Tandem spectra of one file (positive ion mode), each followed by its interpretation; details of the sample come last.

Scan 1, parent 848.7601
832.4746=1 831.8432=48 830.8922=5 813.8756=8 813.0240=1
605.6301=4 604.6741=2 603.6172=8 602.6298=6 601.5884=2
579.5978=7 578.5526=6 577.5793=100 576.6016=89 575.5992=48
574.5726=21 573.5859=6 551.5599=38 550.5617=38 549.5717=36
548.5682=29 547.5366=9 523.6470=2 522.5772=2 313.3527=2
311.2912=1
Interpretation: Tentative composition C53H100NO6+. The selected precursor is its M+2 isotope peak. tR 1644 s.

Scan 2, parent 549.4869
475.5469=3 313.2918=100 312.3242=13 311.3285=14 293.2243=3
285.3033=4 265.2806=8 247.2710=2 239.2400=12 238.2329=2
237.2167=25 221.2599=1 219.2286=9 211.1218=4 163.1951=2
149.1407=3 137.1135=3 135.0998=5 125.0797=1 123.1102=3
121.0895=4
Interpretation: Ion formula C35H65O4+; adduct and structure open. A better scan would help confirm this. Some main peaks are unassigned, so the spectrum may be mixed. tR 1645 s.

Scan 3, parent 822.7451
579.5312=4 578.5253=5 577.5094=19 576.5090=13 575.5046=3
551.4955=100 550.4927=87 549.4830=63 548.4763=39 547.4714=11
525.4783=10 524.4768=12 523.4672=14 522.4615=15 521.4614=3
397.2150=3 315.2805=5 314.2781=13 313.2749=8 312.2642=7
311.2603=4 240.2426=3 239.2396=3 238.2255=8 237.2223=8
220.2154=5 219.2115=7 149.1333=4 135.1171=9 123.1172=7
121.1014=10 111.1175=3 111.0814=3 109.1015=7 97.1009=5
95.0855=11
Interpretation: Tentative composition C51H98NO6+. The selected precursor is its M+2 isotope peak. tR 1645 s.

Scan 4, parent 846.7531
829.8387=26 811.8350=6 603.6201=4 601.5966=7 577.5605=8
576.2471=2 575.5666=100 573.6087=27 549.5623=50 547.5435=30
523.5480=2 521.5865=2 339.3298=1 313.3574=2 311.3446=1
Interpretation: Tentative composition C53H100NO6+. A better scan would help confirm this. tR 1647 s.

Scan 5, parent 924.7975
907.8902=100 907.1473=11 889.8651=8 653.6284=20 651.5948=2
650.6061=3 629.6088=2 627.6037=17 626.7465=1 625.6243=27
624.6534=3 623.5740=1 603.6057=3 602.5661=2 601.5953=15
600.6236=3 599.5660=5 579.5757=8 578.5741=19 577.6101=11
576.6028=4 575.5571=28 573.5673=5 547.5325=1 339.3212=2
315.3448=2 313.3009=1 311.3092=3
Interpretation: Tentative composition C59H106NO6+. A better scan would help confirm this. tR 1651 s.

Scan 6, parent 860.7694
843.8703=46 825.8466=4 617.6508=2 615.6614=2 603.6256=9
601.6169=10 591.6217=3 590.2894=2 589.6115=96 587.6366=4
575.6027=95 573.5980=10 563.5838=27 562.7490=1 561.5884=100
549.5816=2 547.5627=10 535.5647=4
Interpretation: Tentative composition C54H102NO6+. A better scan would help confirm this. tR 1651 s.

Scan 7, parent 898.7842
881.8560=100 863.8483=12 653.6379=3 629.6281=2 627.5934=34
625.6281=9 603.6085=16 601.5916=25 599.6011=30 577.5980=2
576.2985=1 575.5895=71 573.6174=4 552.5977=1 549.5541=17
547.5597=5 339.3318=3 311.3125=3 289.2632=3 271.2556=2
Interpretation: Tentative composition C57H104NO6+. A better scan would help confirm this. tR 1653 s.

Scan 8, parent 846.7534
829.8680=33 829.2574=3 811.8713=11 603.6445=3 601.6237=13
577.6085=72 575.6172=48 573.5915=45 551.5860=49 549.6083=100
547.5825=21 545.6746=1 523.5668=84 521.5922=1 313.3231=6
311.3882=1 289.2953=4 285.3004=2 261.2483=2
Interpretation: Tentative composition C53H100NO6+. tR 1655 s.

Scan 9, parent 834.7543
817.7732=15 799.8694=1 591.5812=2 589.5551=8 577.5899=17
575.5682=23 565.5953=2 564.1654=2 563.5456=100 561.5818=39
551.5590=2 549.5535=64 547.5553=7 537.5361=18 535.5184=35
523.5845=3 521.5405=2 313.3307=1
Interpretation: Tentative composition C52H100NO6+. tR 1657 s.

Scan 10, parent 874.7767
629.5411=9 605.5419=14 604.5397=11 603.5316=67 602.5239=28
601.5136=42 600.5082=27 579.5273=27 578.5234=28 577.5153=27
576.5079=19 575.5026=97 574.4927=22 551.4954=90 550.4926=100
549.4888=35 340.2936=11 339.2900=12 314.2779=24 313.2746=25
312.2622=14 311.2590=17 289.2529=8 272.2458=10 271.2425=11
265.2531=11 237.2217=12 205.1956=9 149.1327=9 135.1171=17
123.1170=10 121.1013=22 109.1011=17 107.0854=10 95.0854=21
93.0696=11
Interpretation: Tentative composition C55H102NO6+. The selected precursor is its M+2 isotope peak. tR 1658 s.

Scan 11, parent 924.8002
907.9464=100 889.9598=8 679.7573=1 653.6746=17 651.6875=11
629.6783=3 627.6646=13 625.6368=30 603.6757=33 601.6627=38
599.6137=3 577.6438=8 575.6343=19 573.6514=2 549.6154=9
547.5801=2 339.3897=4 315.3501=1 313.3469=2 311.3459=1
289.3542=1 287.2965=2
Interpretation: Tentative composition C59H106NO6+. tR 1659 s.

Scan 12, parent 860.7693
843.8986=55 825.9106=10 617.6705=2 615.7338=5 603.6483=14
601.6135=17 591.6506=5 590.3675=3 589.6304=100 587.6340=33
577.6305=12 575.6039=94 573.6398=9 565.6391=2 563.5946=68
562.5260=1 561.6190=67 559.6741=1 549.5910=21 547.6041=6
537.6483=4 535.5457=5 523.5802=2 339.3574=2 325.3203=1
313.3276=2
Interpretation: Tentative composition C54H102NO6+. tR 1659 s.

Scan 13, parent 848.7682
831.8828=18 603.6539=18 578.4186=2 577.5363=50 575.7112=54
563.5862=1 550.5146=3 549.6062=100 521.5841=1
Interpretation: Ion formula C53H102NO6+; adduct and structure open. A better scan would help confirm this. tR 1661 s.

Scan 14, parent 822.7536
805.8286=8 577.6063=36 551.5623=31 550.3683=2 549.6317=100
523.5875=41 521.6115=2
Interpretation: Tentative composition C51H100NO6+. A better scan would help confirm this. tR 1663 s.

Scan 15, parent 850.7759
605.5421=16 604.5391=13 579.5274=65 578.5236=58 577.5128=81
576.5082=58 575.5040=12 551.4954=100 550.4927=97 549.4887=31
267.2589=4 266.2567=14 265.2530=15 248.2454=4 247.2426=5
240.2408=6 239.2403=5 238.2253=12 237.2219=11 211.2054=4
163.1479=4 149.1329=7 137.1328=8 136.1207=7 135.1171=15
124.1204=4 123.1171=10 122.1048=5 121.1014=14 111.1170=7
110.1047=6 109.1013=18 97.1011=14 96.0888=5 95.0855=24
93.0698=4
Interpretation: Ion formula C53H102NO6+; adduct and structure open. The selected precursor is its M+2 isotope peak. tR 1663 s.

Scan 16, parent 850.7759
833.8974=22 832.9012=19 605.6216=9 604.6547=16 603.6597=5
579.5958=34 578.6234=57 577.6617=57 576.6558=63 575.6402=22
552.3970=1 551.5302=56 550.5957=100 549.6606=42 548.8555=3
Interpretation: Tentative composition C53H102NO6+. The selected precursor is its M+2 isotope peak. tR 1664 s.

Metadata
Organism or sample type: Homo sapiens
Instrument: LTQ Orbitrap Velos
Study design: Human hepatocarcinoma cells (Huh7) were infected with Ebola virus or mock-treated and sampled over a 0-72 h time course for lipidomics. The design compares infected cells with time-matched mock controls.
Run details: treatment: Ebola virus infection; method: lipidomics LC-MS/MS positive mode, LTQ Orbitrap Velos; extract: chloroform/methanol lipid phase (MPLEx); material: hepatocarcinoma cell line cells; time: 0 h
Dataset: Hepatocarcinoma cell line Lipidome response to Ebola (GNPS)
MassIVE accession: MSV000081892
